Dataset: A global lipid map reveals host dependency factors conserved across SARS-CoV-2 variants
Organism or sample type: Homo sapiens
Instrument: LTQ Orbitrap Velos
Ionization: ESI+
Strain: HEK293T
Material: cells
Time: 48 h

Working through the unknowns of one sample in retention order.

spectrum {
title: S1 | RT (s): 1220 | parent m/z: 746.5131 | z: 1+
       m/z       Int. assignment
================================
   93.0704          3
   95.0861          5   C7H11+
   97.0653          4
  120.9668         35
  121.1018          4   C9H13+
  135.1176          4  C10H15+
  145.9987         10 C2H6NNaO3P+
  164.0093         56 C2H8NNaO4P+
  176.9934          4
  184.0744        100
  185.0781          8
  186.0788          3
  203.1805          3
  279.2699         19 C19H35O+
  386.2454          5 C18H38NNaO4P+
  417.2401          6 C19H39NaO6P+
  463.2246         25 C23H37NaO6P+
  583.5120         11 C39H67O3+ loss of C2H7NNaO4P
  605.4940         49
  623.5044          6
  703.4714         69 C39H69NaO7P+ loss of C2H5N
  746.5108          7 precursor
}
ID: Tentative composition C41H74NNaO7P+.

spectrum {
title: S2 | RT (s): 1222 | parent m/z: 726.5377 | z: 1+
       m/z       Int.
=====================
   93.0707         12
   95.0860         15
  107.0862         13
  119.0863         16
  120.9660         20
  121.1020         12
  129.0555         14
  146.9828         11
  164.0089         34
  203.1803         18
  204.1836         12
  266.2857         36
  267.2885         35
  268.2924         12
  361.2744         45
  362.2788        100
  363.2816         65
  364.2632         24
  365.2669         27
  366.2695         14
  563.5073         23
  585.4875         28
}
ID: Composition C41H75NO7P+; not identified further. What was isolated is the M+2 isotope of that ion.

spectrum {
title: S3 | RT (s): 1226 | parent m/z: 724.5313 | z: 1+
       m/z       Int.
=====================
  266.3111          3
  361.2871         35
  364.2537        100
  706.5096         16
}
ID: Tentative composition C41H75NO7P+.

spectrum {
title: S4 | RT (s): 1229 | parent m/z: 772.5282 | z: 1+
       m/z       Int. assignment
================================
   95.0861          3
   97.0653          2
  120.9668         18
  121.1019          2
  145.9986          4 C2H6NNaO3P+
  164.0093         24 C2H8NNaO4P+
  184.0744        100
  279.2698          7 C19H35O+
  417.2394          2
  463.2241          2
  489.2402          8 C25H39NaO6P+
  609.5276          4 C41H69O3+ loss of C2H7NNaO4P
  631.5095         16 C41H68NaO3+ loss of C2H8NO4P
  649.5204          3
  729.4868         18 C41H71NaO7P+ loss of C2H5N
}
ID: Tentative composition C43H76NNaO7P+.

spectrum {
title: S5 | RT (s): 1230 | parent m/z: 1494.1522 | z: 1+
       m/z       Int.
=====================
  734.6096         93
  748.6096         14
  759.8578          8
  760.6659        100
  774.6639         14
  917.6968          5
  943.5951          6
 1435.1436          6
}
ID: Tentative composition C80H164N2NaO16P2+. Another ion of the same compound would help confirm this. Some main peaks are unassigned, so the spectrum may be mixed.

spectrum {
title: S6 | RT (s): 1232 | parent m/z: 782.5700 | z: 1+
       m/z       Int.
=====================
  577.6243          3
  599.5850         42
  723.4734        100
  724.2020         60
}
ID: Tentative composition C42H82NNaO8P+. This scan alone may not settle the call. Some main peaks are unassigned, so the spectrum may be mixed.

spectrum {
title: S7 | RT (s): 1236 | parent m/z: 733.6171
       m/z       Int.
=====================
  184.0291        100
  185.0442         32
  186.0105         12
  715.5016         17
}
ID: Tentative composition C41H84N2O6P+. What was isolated is the M+2 isotope of that ion.

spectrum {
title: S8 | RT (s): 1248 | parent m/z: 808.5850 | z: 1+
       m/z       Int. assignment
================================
  146.9826        100 C2H5NaO4P+
  184.0742          4
  265.2542          5 C18H33O+
  467.2559          7 C23H41NaO6P+
  504.3469          2
  603.5382         44 C39H71O4+
  625.5203         80
  749.5133         25 C41H75NaO8P+ loss of C3H9N
  808.5872          9 precursor
}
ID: C44H84NNaO8P+; most likely C44H84NO8P as [M+Na]+. No structure assigned. Likely class: Glycerophospholipids.

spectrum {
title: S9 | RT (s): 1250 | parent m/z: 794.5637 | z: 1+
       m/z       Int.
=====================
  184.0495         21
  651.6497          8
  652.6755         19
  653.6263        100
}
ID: Tentative composition C45H79NO8P+. What was isolated is the M+2 isotope of that ion.

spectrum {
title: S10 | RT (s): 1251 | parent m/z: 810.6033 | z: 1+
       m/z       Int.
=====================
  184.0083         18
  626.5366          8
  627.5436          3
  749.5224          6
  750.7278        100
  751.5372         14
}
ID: Composition C46H85NO8P+; not identified further. This scan alone may not settle the call. Some main peaks are unassigned, so the spectrum may be mixed.

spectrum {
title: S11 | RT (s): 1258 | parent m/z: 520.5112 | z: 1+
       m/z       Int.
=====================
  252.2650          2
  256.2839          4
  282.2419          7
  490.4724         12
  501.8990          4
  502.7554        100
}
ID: Tentative composition C34H66NO2+. Some main peaks are unassigned, so the spectrum may be mixed.

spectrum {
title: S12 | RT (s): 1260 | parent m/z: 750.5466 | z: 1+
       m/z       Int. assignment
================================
  146.9830          4
  184.0746        100 C5H15NO4P+
  185.0782         26
  186.0792         10
  294.3174          3
  359.2600          8 C23H35O3+
  392.2941          3
}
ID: Tentative composition C43H77NO7P+.

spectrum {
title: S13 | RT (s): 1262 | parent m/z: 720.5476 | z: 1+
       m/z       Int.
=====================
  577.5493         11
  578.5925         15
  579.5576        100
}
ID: Tentative composition C39H77NO8P+. What was isolated is the M+2 isotope of that ion.

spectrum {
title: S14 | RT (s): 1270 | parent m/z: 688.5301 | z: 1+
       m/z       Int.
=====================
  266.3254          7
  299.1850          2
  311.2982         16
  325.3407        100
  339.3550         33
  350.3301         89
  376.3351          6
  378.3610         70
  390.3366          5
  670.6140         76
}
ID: Composition C38H75NO7P+; not identified further. This scan alone may not settle the call. Some main peaks are unassigned, so the spectrum may be mixed.

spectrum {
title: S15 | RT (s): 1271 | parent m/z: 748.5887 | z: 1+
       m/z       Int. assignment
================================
  184.0300        100 C8H9O3P+•
  386.3062          2
  605.5699         14
  606.5953          6
  607.5526         33
  650.5195          4
  705.5013         29
}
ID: Likely the lipid PC 33:0 (C41H82NO8P, [M+H]+).

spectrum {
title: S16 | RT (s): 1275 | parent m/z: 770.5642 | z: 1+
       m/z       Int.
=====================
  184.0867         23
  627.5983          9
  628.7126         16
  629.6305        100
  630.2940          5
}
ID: Tentative composition C43H79NO8P+. What was isolated is the M+2 isotope of that ion.

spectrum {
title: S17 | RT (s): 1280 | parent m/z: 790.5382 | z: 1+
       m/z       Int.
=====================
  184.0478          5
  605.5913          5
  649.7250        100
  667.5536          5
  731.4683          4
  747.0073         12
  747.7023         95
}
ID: Tentative composition C43H78NNaO8P+. This scan alone may not settle the call. Some main peaks are unassigned, so the spectrum may be mixed.

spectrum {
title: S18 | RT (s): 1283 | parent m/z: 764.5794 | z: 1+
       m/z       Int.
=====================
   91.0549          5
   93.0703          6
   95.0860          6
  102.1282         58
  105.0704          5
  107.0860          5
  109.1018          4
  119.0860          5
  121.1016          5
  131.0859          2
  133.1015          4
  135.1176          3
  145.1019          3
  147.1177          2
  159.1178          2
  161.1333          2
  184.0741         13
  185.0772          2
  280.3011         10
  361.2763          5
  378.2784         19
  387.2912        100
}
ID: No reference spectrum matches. No confident formula. Small ions: 107.0860 C8H11+, 102.1282 C6H16N+, 95.0860 C7H11+, 93.0703 C7H9+.

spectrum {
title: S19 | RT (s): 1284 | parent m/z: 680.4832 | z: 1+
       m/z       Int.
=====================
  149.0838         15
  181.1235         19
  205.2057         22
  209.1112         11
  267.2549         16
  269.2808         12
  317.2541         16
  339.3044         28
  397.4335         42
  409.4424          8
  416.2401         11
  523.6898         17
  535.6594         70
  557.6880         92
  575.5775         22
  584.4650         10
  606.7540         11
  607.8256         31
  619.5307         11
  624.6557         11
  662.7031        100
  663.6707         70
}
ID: Composition C42H67NO4P+; not identified further. Another ion of the same compound would help confirm this. Some main peaks are unassigned, so the spectrum may be mixed.

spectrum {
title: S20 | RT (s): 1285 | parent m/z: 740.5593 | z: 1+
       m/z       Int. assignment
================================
   95.0862          7   C7H11+
   97.0655          5   C6H9O+
   97.1019          4
  107.0862          2
  109.1020          5   C8H13+
  120.9670          3
  121.1021          5   C9H13+
  123.1178          3
  135.1179          4  C10H15+
  146.9829        100 C2H5NaO4P+
  164.0096          6 C2H8NNaO4P+
  239.2392          2
  261.2597          2
  279.2704         36 C19H35O+
  535.5125         23 C35H67O3+
  557.4944         11
  577.5233          5 C37H69O4+ loss of C3H11NNaO3P
  599.5056          5
  681.4882         70 C37H71NaO7P+ loss of C3H9N
  740.5615         10 precursor
}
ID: C40H80NNaO7P+; most likely C40H80NO7P as [M+Na]+. No structure assigned.

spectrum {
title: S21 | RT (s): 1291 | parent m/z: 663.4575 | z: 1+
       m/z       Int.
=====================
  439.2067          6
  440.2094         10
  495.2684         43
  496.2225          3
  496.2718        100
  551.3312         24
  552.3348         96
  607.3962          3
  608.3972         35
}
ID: Likely Tris(2,4-di-tert-butylphenyl)phosphate, CC(C)(C)c1ccc(OP(=O)(Oc2ccc(C(C)(C)C)cc2C(C)(C)C)Oc2ccc(C(C)(C)C)cc2C(C)(C)C)c(C(C)(C)C)c1 (C42H63O4P, [M+H]+).

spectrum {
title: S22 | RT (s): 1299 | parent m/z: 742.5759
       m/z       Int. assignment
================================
  146.9827         20 C2H5NaO4P+
  537.5274         35 C35H69O3+
  559.5094         10 C35H68NaO3+ loss of C5H14NO4P
  683.5027        100 C37H73NaO7P+ loss of C3H9N
  742.5765         31 precursor
}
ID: C40H82NNaO7P+; most likely C40H82NO7P as [M+Na]+. No structure assigned. Likely class: Glycerophospholipids.
